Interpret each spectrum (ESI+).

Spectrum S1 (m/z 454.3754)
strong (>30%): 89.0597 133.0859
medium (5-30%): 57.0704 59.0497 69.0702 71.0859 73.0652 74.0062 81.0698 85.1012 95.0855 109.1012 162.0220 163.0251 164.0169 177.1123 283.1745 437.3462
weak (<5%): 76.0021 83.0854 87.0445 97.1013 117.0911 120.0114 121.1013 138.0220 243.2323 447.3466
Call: Tentatively CCCCCCCCCCCOCCOCCOCCOCCOCCOCCO or a related isomer (C23H48O7, [M+NH4]+). Likely class: Organooxygen compounds. Eluted at 6.6 min.
Structure candidates for C23H48O7 [M+NH4]+, most likely first: 0.64 CCCCCCCCCCCOCCOCCOCCOCCOCCOCCO; 0.36 something else
Annotated peaks: 57.0704 C4H9+; 59.0497 C3H7O+; 69.0702 C5H9+; 71.0859 C5H11+; 73.0652 C4H9O+; 81.0698 C6H9+; 85.1012 C6H13+; 89.0597 C4H9O2+; 95.0855 C7H11+; 109.1012 C8H13+; 133.0859 C6H13O3+; 177.1123 C8H17O4+; 283.1745 C12H27O7+; 437.3462 C23H49O7+ (NH3 lost)

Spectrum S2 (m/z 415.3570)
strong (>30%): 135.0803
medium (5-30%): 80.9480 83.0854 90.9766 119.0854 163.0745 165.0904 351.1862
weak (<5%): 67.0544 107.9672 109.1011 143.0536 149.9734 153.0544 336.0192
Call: Best ion formula, uncertain: C28H47O2+. A better scan would help confirm this. Eluted at 6.6 min.
Annotated peaks: 83.0854 C6H11+; 109.1011 C8H13+; 119.0854 C9H11+; 135.0803 C9H11O+; 163.0745 C10H11O2+; 165.0904 C10H13O2+

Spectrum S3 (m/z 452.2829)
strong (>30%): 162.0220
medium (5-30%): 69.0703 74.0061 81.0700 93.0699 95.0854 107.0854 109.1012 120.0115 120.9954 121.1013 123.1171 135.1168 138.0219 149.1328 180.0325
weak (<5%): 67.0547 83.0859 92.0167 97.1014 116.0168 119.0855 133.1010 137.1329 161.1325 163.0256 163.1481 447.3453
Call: [M+H]+ of C25H41NO4S; best candidate, uncertain: CC(=O)NC(CS(=O)CC=C(C)CCC=C(C)CCC=C(C)CCC=C(C)C)C(=O)O. Eluted at 6.7 min.
Structure candidates for C25H41NO4S [M+H]+, most likely first: 0.53 CC(=O)NC(CS(=O)CC=C(C)CCC=C(C)CCC=C(C)CCC=C(C)C)C(=O)O; 0.47 something else
Annotated peaks: 67.0547 C5H7+; 69.0703 C5H9+; 74.0061 C2H4NS+; 81.0700 C6H9+; 92.0167 C2H6NOS+; 93.0699 C7H9+; 95.0854 C7H11+; 107.0854 C8H11+; 109.1012 C8H13+; 120.0115 C3H6NO2S+; 120.9954 C3H5O3S+; 121.1013 C9H13+; 123.1171 C9H15+; 135.1168 C10H15+; 138.0219 C3H8NO3S+; 149.1328 C11H17+; 162.0220 C5H8NO3S+; 180.0325 C5H10NO4S+

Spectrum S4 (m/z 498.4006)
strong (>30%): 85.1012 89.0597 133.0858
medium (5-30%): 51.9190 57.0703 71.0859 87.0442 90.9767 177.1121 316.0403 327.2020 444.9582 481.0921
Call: Tentatively CCCCCCCCCCCOCCOCCOCCOCCOCCOCCOCCO or a related isomer (C25H52O8, [M+NH4]+). Likely class: Organooxygen compounds. Eluted at 6.7 min.
Structure candidates for C25H52O8 [M+NH4]+, most likely first: 0.69 CCCCCCCCCCCOCCOCCOCCOCCOCCOCCOCCO; 0.31 something else
Annotated peaks: 57.0703 C4H9+; 71.0859 C5H11+; 85.1012 C6H13+; 87.0442 C4H7O2+; 89.0597 C4H9O2+; 133.0858 C6H13O3+; 177.1121 C8H17O4+; 327.2020 C14H31O8+

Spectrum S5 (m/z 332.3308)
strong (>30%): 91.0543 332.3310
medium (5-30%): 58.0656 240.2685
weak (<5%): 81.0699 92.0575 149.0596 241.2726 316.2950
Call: Likely Benzyl-dimethyl-tetradecylammonium, CCCCCCCCCCCCCC[N+](C)(C)Cc1ccccc1 or a close isomer (C23H42N, [M]+). Likely class: Benzene and substituted derivatives. Eluted at 6.7 min.
Structure candidates for C23H42N [M]+, most likely first: 0.78 Benzyl-dimethyl-tetradecylammonium, CCCCCCCCCCCCCC[N+](C)(C)Cc1ccccc1; 0.22 something else
Annotated peaks: 58.0656 C3H8N+; 91.0543 C7H7+; 240.2685 C16H34N+ (C7H8 lost); 332.3310 C23H42N+ (precursor)

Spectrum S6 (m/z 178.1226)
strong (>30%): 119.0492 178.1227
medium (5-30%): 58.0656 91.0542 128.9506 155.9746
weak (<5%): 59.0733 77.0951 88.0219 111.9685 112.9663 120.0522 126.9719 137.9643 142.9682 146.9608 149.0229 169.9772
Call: Likely formula C11H16NO ([M]+, ion C11H16NO+). A better scan would help confirm this. Eluted at 6.7 min.
Structure candidates for C11H16NO [M]+, most likely first: 0.31 (2-formylphenyl)methyl-trimethylazanium, C[N+](C)(C)Cc1ccccc1C=O; 0.12 trimethyl(phenacyl)azanium, C[N+](C)(C)CC(=O)c1ccccc1; 0.11 (3-formylphenyl)methyl-trimethylazanium, C[N+](C)(C)Cc1cccc(C=O)c1; 0.09 (4-formylphenyl)methyl-trimethylazanium, C[N+](C)(C)Cc1ccc(C=O)cc1; 0.37 something else
Annotated peaks: 58.0656 C3H8N+; 91.0542 C7H7+ (C4H9NO lost); 119.0492 C8H7O+ (C3H9N lost); 178.1227 C11H16NO+ (precursor)

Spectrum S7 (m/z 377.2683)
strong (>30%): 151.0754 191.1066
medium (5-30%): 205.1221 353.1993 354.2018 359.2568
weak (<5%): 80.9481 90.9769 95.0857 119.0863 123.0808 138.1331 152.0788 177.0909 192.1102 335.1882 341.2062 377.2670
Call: [M+H]+ of C23H36O4; best candidate, uncertain: 9'-Carboxy-gamma-chromanol, Cc1c(O)cc2c(c1C)OC(C)(CCCC(C)CCCC(C)C(=O)O)CC2. Likely class: Benzopyrans. Eluted at 6.8 min.
Structure candidates for C23H36O4 [M+H]+, most likely first: 0.69 9'-Carboxy-gamma-chromanol, Cc1c(O)cc2c(c1C)OC(C)(CCCC(C)CCCC(C)C(=O)O)CC2; 0.31 something else
Annotated peaks: 151.0754 C9H11O2+; 177.0909 C11H13O2+; 191.1066 C12H15O2+; 205.1221 C13H17O2+; 359.2568 C23H35O3+ (H2O lost); 377.2670 C23H37O4+ (precursor)

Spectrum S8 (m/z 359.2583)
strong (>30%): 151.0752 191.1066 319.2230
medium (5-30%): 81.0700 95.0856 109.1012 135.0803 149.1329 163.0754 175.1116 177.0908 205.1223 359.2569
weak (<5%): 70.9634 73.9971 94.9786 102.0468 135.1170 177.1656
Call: Best ion formula, uncertain: C23H35O3+. A better scan would help confirm this. Eluted at 6.8 min.
Annotated peaks: 81.0700 C6H9+; 95.0856 C7H11+; 109.1012 C8H13+; 135.0803 C9H11O+; 135.1170 C10H15+; 149.1329 C11H17+; 151.0752 C9H11O2+; 163.0754 C10H11O2+; 175.1116 C12H15O+; 177.0908 C11H13O2+; 191.1066 C12H15O2+; 205.1223 C13H17O2+; 359.2569 C23H35O3+ (precursor)

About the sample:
Organism or sample type: Mus musculus
Acquired on: Q Exactive
Preparation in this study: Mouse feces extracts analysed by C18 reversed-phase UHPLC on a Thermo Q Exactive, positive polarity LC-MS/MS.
Material: feces
Genotype: wild type
Medium: high-fat diet
Project: SEED - Fpr1
